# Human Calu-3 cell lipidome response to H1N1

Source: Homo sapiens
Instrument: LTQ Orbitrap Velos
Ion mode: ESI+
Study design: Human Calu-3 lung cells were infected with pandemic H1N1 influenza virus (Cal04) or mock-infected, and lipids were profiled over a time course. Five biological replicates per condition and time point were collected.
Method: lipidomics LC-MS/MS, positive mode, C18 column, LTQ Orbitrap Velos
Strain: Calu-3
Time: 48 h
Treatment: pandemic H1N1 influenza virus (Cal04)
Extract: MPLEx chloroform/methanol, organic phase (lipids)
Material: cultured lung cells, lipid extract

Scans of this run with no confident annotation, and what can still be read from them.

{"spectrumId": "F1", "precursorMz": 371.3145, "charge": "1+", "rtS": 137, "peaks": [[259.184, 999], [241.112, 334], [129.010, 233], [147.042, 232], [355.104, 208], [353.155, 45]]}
Ion formula C22H43O4+; adduct and structure open. This scan alone may not settle the call. Much of the strong signal is not assigned to this ion.

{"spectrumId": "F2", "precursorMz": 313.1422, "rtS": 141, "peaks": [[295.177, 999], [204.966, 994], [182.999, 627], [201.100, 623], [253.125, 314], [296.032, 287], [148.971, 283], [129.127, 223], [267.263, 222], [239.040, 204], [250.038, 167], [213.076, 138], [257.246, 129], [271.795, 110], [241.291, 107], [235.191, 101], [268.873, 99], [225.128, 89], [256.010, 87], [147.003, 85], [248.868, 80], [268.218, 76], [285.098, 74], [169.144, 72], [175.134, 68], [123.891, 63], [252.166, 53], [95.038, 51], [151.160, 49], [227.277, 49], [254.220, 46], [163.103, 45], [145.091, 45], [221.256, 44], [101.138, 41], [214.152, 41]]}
Tentative composition C19H21O4+. This scan alone may not settle the call. Much of the strong signal is not assigned to this ion.

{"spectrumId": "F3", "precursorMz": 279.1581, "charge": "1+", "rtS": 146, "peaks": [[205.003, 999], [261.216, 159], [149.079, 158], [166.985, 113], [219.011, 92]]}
Tentative composition C16H23O4+. This scan alone may not settle the call. Much of the strong signal is not assigned to this ion.

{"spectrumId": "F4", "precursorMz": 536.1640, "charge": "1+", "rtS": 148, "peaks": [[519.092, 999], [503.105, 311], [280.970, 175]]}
Likely siloxane background ion. This scan alone may not settle the call.

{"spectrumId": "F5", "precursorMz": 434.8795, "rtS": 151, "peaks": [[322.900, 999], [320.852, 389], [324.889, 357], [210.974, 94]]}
Likely inorganic or metal-containing ion.

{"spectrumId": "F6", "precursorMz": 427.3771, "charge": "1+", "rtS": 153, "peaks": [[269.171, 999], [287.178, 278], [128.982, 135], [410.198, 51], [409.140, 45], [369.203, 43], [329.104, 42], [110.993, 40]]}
Ion formula C26H51O4+; adduct and structure open. This scan alone may not settle the call. Much of the strong signal is not assigned to this ion.

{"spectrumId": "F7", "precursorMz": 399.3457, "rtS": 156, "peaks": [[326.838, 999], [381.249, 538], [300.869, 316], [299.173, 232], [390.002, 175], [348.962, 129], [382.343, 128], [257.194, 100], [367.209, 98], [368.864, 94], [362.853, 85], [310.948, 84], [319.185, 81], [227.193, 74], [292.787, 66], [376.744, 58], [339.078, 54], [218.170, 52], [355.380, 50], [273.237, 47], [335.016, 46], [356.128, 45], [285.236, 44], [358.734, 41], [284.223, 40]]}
Ion formula C24H47O4+; adduct and structure open. This scan alone may not settle the call. Much of the strong signal is not assigned to this ion.

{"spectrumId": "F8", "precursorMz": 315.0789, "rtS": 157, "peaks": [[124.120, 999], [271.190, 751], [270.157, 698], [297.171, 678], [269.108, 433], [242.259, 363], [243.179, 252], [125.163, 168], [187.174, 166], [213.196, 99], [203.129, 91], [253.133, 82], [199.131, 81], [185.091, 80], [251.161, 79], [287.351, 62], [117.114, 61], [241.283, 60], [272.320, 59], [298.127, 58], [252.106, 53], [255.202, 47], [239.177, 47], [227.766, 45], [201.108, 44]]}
Tentative composition C10H16N2NaO8+. Another ion of the same compound would help confirm this. Much of the strong signal is not assigned to this ion.

{"spectrumId": "F9", "precursorMz": 504.3228, "charge": "1+", "rtS": 161, "peaks": [[375.171, 999, "C21H28O4P+ (C8H19N lost)"], [431.233, 752, "C25H36O4P+ (C4H11N lost)"], [487.296, 231, "C29H44O4P+ (NH3 lost)"], [319.109, 62, "C17H20O4P+ (C12H27N lost)"]]}
Ion C29H47NO4P+, likely [M+NH4]+ of C29H43O4P; structure open.
Possible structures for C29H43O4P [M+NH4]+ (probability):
- CC(C)(C)c1cc2c(c(C(C)(C)C)c1)OP(=O)(O)Oc1c(cc(C(C)(C)C)cc1C(C)(C)C)C2, p=0.36
- not listed, p=0.64

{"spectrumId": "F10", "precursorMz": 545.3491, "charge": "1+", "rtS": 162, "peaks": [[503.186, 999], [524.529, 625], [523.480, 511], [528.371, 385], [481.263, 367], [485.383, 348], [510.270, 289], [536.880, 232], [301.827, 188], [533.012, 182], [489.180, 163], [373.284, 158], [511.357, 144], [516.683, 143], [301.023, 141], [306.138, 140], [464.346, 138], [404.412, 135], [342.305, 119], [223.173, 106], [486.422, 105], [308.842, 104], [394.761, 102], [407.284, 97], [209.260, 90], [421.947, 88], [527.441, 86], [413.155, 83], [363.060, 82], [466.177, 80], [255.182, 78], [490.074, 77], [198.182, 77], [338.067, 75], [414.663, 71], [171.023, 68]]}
Tentative composition C31H50N2O4P+. Another ion of the same compound would help confirm this. Much of the strong signal is not assigned to this ion.

{"spectrumId": "F11", "precursorMz": 367.1319, "charge": "1+", "rtS": 162, "peaks": [[159.957, 999, "C3N2O4S+•"], [208.071, 206], [335.097, 165]]}
[M+H]+ of C17H22N2O5S; best candidate, uncertain: COC(=O)C(NC(=O)Cc1ccccc1)C1NC(C(=O)O)C(C)(C)S1. This scan alone may not settle the call.
Possible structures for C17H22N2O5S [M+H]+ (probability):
- COC(=O)C(NC(=O)Cc1ccccc1)C1NC(C(=O)O)C(C)(C)S1, p=0.67
- not listed, p=0.33

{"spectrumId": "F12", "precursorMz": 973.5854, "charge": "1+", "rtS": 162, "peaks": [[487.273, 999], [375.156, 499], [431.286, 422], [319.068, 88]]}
Tentative composition C58H87O8P2+. This scan alone may not settle the call.
Possible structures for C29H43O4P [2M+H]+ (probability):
- CC(C)(C)c1cc2c(c(C(C)(C)C)c1)OP(=O)(O)Oc1c(cc(C(C)(C)C)cc1C(C)(C)C)C2, p=0.30
- not listed, p=0.70

{"spectrumId": "F13", "precursorMz": 449.1480, "charge": "1+", "rtS": 164, "peaks": [[393.086, 999, "C15H23O8P2+ (C4H8 lost)"], [337.023, 532, "C11H15O8P2+ (C8H16 lost)"], [449.149, 113, "precursor"], [260.992, 89, "C5H11O8P2+ (C14H20 lost)"]]}
Tentative composition C19H31O8P2+. This scan alone may not settle the call.
Possible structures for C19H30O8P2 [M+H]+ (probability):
- CC(C)(C)c1ccc(OP2(=O)OCC3(COP(=O)(O)OC3)CO2)c(C(C)(C)C)c1, p=0.32
- not listed, p=0.68

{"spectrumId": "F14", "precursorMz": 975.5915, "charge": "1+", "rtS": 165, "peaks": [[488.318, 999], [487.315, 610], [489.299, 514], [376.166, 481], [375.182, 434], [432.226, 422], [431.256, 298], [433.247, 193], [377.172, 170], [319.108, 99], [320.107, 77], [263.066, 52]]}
Tentative composition C58H87O8P2+. The selected precursor is its M+2 isotope peak.

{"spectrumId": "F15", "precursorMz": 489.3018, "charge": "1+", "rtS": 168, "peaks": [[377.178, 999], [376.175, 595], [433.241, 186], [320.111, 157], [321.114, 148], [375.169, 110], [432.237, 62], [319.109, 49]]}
Not annotated.

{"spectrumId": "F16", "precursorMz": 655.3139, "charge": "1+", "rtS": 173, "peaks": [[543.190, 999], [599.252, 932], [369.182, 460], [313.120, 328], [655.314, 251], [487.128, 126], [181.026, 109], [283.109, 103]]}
Candidate ion formulas, none certain: C40H44N2NaO5+, score 0.54. If right, neutral C40H44N2O5, [M+Na]+. If C40H44N2NaO5+: fragments: 599.252 C36H36N2NaO5+, 543.190 C32H28N2NaO5+, 487.128 C28H20N2NaO5+, 181.026 C10H6NaO2+. Precursor loses C4H8 to 599.252.
